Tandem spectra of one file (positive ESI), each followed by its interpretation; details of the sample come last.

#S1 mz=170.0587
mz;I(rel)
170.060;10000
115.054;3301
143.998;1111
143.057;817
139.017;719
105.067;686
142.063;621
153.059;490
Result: Ion formula probably C11H8NO+. This ion alone may not settle the call. (p = 0.58). tR 0.9 min.
Peaks:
- 115.054 C9H7+ (C2HNO lost)
- 170.060 C11H8NO+ precursor

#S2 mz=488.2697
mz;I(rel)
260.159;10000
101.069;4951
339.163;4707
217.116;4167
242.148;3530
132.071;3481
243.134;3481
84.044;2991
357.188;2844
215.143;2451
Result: Low-mass fragments fit 84.044 C4H6NO+. Commonly read as 84.044 (glutamate or glutamine fragment), though other structures fit. Formula: undetermined. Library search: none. tR 2.4 min.

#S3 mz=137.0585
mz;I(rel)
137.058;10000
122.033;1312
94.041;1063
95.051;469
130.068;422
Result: Ion formula probably C8H9O2+. May be an in-source fragment. tR 2.5 min.

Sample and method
Species: Homo sapiens
Mass spectrometer: maXis
Method: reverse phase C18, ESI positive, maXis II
Material: feces
Clinical group: healthy
Extract: methanol-water (1:1)
Project: twin study
Tags: fecal, NAFLD, twins
